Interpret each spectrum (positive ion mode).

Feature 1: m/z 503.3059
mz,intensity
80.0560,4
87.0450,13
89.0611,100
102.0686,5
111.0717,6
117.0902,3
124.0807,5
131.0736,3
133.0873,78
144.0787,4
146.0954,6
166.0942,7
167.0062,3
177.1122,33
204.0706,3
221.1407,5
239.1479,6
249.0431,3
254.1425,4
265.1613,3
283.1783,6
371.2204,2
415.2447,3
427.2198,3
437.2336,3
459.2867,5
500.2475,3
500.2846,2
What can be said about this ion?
Ion formula C22H47O12+; adduct and structure open. Class: Organooxygen compounds. A better scan would help confirm this. It comes off at 0.7 min.
Annotated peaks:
177.1122: C8H17O4+
133.0873: C6H13O3+
87.0450: C4H7O2+

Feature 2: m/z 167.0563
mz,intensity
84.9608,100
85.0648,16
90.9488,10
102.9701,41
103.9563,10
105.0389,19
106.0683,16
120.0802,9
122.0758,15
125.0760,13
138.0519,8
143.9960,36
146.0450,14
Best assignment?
Ion formula probably C6H7N4O2+. The call may need more than this one scan. Much of the strong signal is not assigned to this ion. It comes off at 1.1 min.

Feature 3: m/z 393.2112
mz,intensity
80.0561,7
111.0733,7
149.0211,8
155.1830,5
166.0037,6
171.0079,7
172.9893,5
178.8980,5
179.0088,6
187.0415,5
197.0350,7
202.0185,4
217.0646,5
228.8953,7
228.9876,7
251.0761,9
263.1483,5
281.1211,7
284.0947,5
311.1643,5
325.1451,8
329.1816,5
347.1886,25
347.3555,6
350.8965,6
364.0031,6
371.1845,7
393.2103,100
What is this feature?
Ion formula probably C16H34NaO9+. This ion alone may not settle the call. It comes off at 1.6 min.

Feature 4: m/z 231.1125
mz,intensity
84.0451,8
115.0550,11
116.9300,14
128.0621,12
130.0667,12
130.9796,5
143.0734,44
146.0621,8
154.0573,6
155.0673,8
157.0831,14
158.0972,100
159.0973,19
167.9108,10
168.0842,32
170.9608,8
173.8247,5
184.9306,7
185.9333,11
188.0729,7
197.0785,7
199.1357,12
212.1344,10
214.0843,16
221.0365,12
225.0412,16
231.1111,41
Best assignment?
Ion C13H15N2O2+, likely [M+H]+ of C13H14N2O2; structure open. It comes off at 1.9 min.
Ranked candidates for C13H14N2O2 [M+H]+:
Tetrahydroharman-3-carboxylic acid, CC1NC(C(=O)O)Cc2c1[nH]c1ccccc21: 29%
something else: 71%
Annotated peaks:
231.1111: C13H15N2O2+ (precursor)
158.0972: C11H12N+ loss of C2H3NO2
143.0734: C10H9N+•
128.0621: C10H8+•
115.0550: C9H7+ loss of C4H8N2O2
84.0451: C4H6NO+ loss of C9H9NO

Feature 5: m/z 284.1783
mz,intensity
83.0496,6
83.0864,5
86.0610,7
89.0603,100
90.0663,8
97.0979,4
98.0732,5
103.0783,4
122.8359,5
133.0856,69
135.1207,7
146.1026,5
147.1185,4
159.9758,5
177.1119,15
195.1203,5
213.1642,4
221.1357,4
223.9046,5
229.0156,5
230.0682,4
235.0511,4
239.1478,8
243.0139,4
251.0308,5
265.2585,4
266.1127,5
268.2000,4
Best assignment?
Fragments with one fitting formula: 86.0610 C4H8NO+, 83.0496 C5H7O+. It comes off at 2.1 min.

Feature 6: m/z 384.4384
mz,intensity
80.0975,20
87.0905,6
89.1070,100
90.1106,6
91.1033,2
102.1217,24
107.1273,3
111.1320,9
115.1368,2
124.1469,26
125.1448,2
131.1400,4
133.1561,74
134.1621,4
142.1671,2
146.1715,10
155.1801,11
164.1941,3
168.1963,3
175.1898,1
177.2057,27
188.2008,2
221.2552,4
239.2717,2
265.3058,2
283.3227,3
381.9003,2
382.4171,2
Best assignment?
Fragments with one fitting formula: 155.1801 C11H23+, 89.1070 C4H13N2+. It comes off at 2.7 min.

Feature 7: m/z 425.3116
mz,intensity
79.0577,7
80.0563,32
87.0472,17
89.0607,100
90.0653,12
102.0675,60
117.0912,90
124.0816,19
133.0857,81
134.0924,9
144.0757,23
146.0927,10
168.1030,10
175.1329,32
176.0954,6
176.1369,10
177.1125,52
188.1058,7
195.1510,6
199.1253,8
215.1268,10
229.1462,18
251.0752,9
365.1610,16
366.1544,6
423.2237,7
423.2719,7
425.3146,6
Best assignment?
Ion formula probably C21H45O8+. It comes off at 3.0 min.
Annotated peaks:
425.3146: C21H45O8+ (precursor)
177.1125: C8H17O4+
175.1329: C9H19O3+
133.0857: C6H13O3+
117.0912: C6H13O2+
89.0607: C4H9O2+

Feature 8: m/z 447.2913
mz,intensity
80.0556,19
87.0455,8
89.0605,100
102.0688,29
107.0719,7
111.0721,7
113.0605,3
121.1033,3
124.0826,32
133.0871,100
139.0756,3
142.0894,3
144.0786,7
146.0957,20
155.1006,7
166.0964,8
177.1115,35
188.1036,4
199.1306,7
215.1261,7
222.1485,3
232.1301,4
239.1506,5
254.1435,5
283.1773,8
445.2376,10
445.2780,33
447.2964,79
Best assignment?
Ion formula probably C21H44NaO8+. This ion alone may not settle the call. It comes off at 3.0 min.
Annotated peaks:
447.2964: C21H44NaO8+ (precursor)
283.1773: C12H27O7+ loss of C9H17NaO
239.1506: C10H23O6+
215.1261: C9H20NaO4+
199.1306: C9H20NaO3+
133.0871: C6H13O3+
89.0605: C4H9O2+

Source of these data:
Sample origin: Homo sapiens
Acquired on: maXis
Method: maXis QTOF LC-MS
Study: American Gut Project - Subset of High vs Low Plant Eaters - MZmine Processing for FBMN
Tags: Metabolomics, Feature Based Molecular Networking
